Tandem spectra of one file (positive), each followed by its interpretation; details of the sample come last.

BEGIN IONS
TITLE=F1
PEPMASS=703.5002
311.2922 1 C20H39O2+
312.2990 1
703.4952 100 C36H72NaO11+ (precursor)
END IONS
[M+Na]+ of C36H72O11; a weak lead is CCCCCCCCCCCCCCCCCC(=O)OCCOCCOCCOCCOCCOCCOCCOCCOCCO or something close to it. Another ion of the same compound would help confirm this. RT 557 s.

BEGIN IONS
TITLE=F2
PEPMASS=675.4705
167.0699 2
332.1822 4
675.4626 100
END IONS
[M+Na]+ of C34H68O11; a weak lead is CCCCCCCCCCCCCCCC(=O)OCCOCCOCCOCCOCCOCCOCCOCCOCCO or something close to it. Another ion of the same compound would help confirm this. RT 512 s.

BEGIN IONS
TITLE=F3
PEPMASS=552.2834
116.0724 15 C5H10NO2+
150.0775 7
169.1359 9
195.0741 9
201.1254 6
215.1348 16
229.1558 16
244.1317 8
296.1386 14
324.1257 10
342.1396 16
439.1926 100
440.1953 18
552.2800 71 C27H39N5NaO6+ (precursor)
END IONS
C27H39N5NaO6+; most likely C27H39N5O6 as [M+Na]+. No structure assigned. A better scan would help confirm this. RT 224 s.
Ranked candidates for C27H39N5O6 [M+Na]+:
- CCC(C)C(NC(=O)C1CCCN1C(=O)C(Cc1ccccc1)NC(=O)C1CCCN1C(=O)CN)C(=O)O: 0.35
- CC(C)CC(NC(=O)C1CCCN1C(=O)C(Cc1ccccc1)NC(=O)C1CCCN1C(=O)CN)C(=O)O: 0.08
- none of these: 0.57

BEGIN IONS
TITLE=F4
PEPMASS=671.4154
171.1490 4 C9H19N2O+
195.1138 7 C10H15N2O2+
199.1445 7 C10H19N2O2+
217.1342 11 C13H17N2O+
245.1291 19 C14H17N2O2+
263.1407 4
279.1668 6 C10H23N4O5+
342.1819 4
360.1915 6
376.2222 19
377.2267 7
473.2758 100
474.2768 26
END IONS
[M+H]+ of C35H54N6O7; a weak lead is CC(C)CC(NC(=O)C(Cc1ccccc1)NC(=O)C1CCCN1C(=O)C1CCCN1C(=O)C(NC(=O)C(N)C(C)C)C(C)C)C(=O)O or something close to it. Class: Polypeptides. RT 242 s.
Ranked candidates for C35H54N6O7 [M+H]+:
- CC(C)CC(NC(=O)C(Cc1ccccc1)NC(=O)C1CCCN1C(=O)C1CCCN1C(=O)C(NC(=O)C(N)C(C)C)C(C)C)C(=O)O: 0.58
- CCC(C)C(NC(=O)C(Cc1ccccc1)NC(=O)C1CCCN1C(=O)C1CCCN1C(=O)C(NC(=O)C(N)C(C)C)C(C)C)C(=O)O (in silico): 0.05
- none of these: 0.37

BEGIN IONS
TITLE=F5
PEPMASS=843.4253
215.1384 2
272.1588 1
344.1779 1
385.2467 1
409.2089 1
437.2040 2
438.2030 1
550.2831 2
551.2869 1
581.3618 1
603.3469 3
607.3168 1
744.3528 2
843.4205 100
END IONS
C38H60N8NaO12+; most likely C38H60N8O12 as [M+Na]+. No structure assigned. Another ion of the same compound would help confirm this. RT 221 s.

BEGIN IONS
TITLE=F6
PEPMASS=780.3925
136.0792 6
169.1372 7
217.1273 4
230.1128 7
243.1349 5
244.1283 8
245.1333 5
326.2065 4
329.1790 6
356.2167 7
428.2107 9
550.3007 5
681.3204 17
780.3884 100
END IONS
C37H55N7NaO10+; most likely C37H55N7O10 as [M+Na]+. No structure assigned. Another ion of the same compound would help confirm this. RT 220 s.

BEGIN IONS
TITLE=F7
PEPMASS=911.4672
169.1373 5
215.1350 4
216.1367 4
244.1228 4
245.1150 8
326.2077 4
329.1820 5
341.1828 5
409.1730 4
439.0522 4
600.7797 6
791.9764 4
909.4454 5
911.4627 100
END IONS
[M+Na]+ of C46H64N8O10; a weak lead is CCC(C)C(NC(=O)C1CCCN1C(=O)CNC(=O)C1CCCN1C(=O)C(Cc1ccccc1)NC(=O)C1CCCN1C(=O)C(Cc1ccc(O)cc1)NC(=O)C(N)C(C)C)C(=O)O or something close to it. Class: Carboxylic acids and derivatives. Another ion of the same compound would help confirm this. RT 242 s.

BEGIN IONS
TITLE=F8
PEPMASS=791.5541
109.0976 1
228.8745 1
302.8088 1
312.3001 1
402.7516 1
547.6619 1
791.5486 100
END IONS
Tentative composition C40H80NaO13+. Another ion of the same compound would help confirm this. RT 553 s.

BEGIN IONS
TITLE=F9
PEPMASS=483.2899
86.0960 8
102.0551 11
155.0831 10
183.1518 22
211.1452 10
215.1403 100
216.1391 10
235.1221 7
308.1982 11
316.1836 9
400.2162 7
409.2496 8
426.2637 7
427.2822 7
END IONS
By mass alone: 102.0551 C4H8NO2+, 86.0960 C5H12N+. Tentative formulas, best first: C28H39N2O5+ 0.11. RT 218 s.

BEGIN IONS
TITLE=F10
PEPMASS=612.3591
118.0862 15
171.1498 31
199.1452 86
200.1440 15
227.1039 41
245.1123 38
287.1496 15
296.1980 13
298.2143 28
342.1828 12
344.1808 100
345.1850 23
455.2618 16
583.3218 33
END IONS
By mass alone: 118.0862 C5H12NO2+. RT 253 s.

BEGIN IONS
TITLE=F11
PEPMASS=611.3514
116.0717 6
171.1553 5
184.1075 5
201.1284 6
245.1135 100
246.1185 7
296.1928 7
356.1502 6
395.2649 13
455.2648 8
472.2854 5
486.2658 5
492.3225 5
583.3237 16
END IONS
Mass differences fit C2H4 to 583.3237. By mass alone: 116.0717 C5H10NO2+. RT 249 s.

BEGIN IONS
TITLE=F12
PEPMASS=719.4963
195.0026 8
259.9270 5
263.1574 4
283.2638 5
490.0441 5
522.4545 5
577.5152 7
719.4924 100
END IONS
Tentative composition C36H72NaO12+. A better scan would help confirm this. RT 509 s.

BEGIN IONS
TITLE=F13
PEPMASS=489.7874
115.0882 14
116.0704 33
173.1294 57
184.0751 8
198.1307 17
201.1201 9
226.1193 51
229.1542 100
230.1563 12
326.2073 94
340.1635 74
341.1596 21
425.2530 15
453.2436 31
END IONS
By mass alone: 116.0704 C5H10NO2+, 115.0882 C5H11N2O+. RT 223 s.

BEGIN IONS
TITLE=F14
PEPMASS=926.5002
169.1333 12 C9H17N2O+
197.1299 11 C10H17N2O2+
230.1123 14
245.1131 16
294.1852 10
341.1826 11
373.1765 10
455.2677 15
554.3336 13
583.3270 15
654.3976 11
682.3905 60
683.3886 32
926.5074 100 C45H68N9O12+ (precursor)
END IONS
C45H68N9O12+; most likely C45H67N9O12 as [M+H]+. No structure assigned. A better scan would help confirm this. RT 218 s.

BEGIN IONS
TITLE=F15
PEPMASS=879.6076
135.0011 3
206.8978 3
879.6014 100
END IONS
Tentative composition C44H88NaO15+. Another ion of the same compound would help confirm this. RT 548 s.

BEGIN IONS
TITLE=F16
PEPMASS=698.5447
177.1120 5 C8H17O4+
311.2939 100 C20H39O2+
312.3004 14
END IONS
[M+NH4]+ of C36H72O11; a weak lead is CCCCCCCCCCCCCCCCCC(=O)OCCOCCOCCOCCOCCOCCOCCOCCOCCO or something close to it. RT 557 s.
Ranked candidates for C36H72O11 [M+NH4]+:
- CCCCCCCCCCCCCCCCCC(=O)OCCOCCOCCOCCOCCOCCOCCOCCOCCO: 0.68
- none of these: 0.32

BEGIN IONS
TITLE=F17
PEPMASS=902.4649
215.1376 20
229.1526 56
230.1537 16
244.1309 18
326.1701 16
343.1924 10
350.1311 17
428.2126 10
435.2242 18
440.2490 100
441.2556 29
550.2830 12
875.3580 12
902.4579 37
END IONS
C42H64N9O13+; most likely C42H63N9O13 as [M+H]+. No structure assigned. A better scan would help confirm this. RT 220 s.
Ranked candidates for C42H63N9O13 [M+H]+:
- CCC(C)C(NC(=O)C1CCCN1C(=O)C(CC(N)=O)NC(=O)C1CCCN1C(=O)C(NC(=O)C(CC(=O)O)NC(=O)C(CO)NC(=O)C(N)Cc1ccccc1)C(C)CC)C(=O)O: 0.22
- none of these: 0.78

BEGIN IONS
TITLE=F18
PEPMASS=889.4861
217.1347 6 C13H17N2O+
229.1563 18
245.1275 8
263.1404 5
286.1774 6
360.1898 7
383.2292 100
384.2336 28
399.2025 4
507.2590 6
530.3012 4
627.3488 38
628.3492 15
889.4808 30
END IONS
[M+H]+ of C46H64N8O10; a weak lead is CCC(C)C(NC(=O)C1CCCN1C(=O)CNC(=O)C1CCCN1C(=O)C(Cc1ccccc1)NC(=O)C1CCCN1C(=O)C(Cc1ccc(O)cc1)NC(=O)C(N)C(C)C)C(=O)O or something close to it. Class: Carboxylic acids and derivatives. RT 242 s.
Ranked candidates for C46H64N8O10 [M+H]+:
- CCC(C)C(NC(=O)C1CCCN1C(=O)CNC(=O)C1CCCN1C(=O)C(Cc1ccccc1)NC(=O)C1CCCN1C(=O)C(Cc1ccc(O)cc1)NC(=O)C(N)C(C)C)C(=O)O: 0.38
- none of these: 0.62

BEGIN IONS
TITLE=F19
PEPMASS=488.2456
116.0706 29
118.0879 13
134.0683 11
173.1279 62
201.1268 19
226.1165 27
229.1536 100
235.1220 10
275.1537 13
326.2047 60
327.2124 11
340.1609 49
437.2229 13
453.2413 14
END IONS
By mass alone: 118.0879 C5H12NO2+, 116.0706 C5H10NO2+. RT 227 s.

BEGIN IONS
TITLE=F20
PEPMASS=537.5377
281.2947 13 C18H37N2+
282.2792 100 C18H36NO+
283.2838 18
299.3039 10 C18H39N2O+
END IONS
[M+H]+ of C34H68N2O2; a weak lead is N-[2-(hexadecanoylamino)ethyl]hexadecanamide, CCCCCCCCCCCCCCCC(=O)NCCNC(=O)CCCCCCCCCCCCCCC or something close to it. Class: Fatty Acyls. RT 585 s.
Ranked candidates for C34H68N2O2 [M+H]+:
- N-[2-(hexadecanoylamino)ethyl]hexadecanamide, CCCCCCCCCCCCCCCC(=O)NCCNC(=O)CCCCCCCCCCCCCCC: 0.68
- none of these: 0.32

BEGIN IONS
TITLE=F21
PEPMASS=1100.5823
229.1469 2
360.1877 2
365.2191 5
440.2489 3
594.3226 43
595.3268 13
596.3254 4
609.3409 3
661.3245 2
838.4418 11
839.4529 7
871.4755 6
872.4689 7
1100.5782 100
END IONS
The ion is C55H78N11O13+. RT 229 s.

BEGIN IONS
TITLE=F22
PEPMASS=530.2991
120.0798 10 C8H10N+
127.0895 12
155.0800 32
183.1485 11 C10H19N2O+
217.1357 10 C13H17N2O+
218.1325 11
229.1552 100 C11H21N2O3+
230.1596 26
245.1279 15 C14H17N2O2+
286.1804 16 C18H24NO2+
287.1771 9
383.2357 17
393.2113 8 C19H29N4O5+ (C8H11NO lost)
530.2971 13 C27H40N5O6+ (precursor)
END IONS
C27H40N5O6+; most likely C27H39N5O6 as [M+H]+. No structure assigned. A better scan would help confirm this. RT 220 s.
Ranked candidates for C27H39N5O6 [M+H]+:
- CCC(C)C(NC(=O)C1CCCN1C(=O)C(Cc1ccccc1)NC(=O)C1CCCN1C(=O)CN)C(=O)O: 0.44
- CC(C)CC(NC(=O)C1CCCN1C(=O)C(Cc1ccccc1)NC(=O)C1CCCN1C(=O)CN)C(=O)O: 0.19
- none of these: 0.37

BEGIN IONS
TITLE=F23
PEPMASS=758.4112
199.1075 5 C9H15N2O3+
217.1333 13 C13H17N2O+
227.1026 21
245.1280 12 C14H17N2O2+
268.1649 10 C13H22N3O3+
344.1810 100
345.1846 17
387.2384 5
415.2331 5
491.2499 6
588.3024 37
589.3052 12
758.4077 8 C37H56N7O10+ (precursor)
END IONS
C37H56N7O10+; most likely C37H55N7O10 as [M+H]+. No structure assigned. Class: Carboxylic acids and derivatives. RT 221 s.
Ranked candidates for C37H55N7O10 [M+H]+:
- CC(NC(=O)C(N)C(C)C)C(=O)N1CCCC1C(=O)NC(Cc1ccccc1)C(=O)N1CCCC1C(=O)NC(CCC(=O)O)C(=O)NC(C(=O)O)C(C)C (in silico): 0.22
- none of these: 0.78

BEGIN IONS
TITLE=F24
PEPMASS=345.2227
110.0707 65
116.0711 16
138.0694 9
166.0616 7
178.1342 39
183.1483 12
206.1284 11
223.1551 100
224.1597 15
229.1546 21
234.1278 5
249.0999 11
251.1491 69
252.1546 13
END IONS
Likely magnesium adduct ion: MgC13H34N2O5Na+. RT 222 s.

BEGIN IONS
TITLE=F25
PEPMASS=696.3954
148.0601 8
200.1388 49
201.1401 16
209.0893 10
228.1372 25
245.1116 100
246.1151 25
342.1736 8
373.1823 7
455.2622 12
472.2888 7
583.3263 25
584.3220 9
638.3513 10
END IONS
No annotation. RT 261 s.

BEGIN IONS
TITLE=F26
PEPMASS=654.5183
123.1188 5 C9H15+
133.0835 17
219.0775 5
256.0824 5
311.2936 100 C20H39O2+
312.2948 36
313.3011 8
314.7830 6
352.7984 6
372.9683 7
END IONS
[M+NH4]+ of C34H68O10; a weak lead is CCCCCCCCCCCCCCCCCC(=O)OCCOCCOCCOCCOCCOCCOCCOCCO or something close to it. A better scan would help confirm this. RT 559 s.
Ranked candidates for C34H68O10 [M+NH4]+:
- CCCCCCCCCCCCCCCCCC(=O)OCCOCCOCCOCCOCCOCCOCCOCCO: 0.54
- none of these: 0.46

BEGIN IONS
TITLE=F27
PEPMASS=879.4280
229.1539 20
233.1294 16 C13H17N2O2+
244.0952 30
245.1072 9
261.1254 63
262.1295 18
376.1848 100
377.1936 22
391.1613 53
392.1571 11
504.2376 25
653.3669 10
764.3574 11
879.4343 13 C43H59N8O12+ (precursor)
END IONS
C43H59N8O12+; most likely C43H58N8O12 as [M+H]+. No structure assigned. RT 229 s.

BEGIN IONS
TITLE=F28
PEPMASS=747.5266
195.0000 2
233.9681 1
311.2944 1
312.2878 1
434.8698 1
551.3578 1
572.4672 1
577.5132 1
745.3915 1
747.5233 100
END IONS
Tentative composition C38H76NaO12+. A better scan would help confirm this. RT 554 s.

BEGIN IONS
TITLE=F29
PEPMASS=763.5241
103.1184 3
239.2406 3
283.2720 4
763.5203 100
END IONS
Tentative composition C38H76NaO13+. A better scan would help confirm this. RT 508 s.

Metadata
MS platform: maXis
Setting: bioreactor
Treatment: Glycocholic acid
Time: 12 h
Title: Bile Acid Bioreactor Samples
Repository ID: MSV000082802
